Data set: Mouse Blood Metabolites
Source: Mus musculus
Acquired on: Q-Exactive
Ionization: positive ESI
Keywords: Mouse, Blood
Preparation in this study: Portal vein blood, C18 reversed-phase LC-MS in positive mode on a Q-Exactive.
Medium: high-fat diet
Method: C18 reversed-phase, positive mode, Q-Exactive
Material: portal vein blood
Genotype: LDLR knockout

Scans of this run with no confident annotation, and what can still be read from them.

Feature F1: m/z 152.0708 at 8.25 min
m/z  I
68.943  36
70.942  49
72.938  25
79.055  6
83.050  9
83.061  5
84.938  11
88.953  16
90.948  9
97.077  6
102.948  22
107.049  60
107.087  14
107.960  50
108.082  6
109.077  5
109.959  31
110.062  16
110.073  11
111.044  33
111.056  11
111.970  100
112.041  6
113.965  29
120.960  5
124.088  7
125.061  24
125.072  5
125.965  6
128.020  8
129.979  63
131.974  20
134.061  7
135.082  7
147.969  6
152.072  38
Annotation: Ion formula C8H10NO2+; adduct and structure open. Some main peaks are unassigned, so the spectrum may be mixed.

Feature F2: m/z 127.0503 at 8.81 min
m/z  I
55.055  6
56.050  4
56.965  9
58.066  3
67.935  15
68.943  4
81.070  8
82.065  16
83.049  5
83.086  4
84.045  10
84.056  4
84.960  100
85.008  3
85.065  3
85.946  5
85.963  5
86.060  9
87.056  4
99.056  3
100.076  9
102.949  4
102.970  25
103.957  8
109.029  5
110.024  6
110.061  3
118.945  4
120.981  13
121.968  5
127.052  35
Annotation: Ion formula C5H7N2O2+; adduct and structure open. Some main peaks are unassigned, so the spectrum may be mixed.

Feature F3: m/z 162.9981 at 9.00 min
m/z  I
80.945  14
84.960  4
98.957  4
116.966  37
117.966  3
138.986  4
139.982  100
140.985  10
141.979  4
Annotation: Reads as inorganic or metal-containing ion.
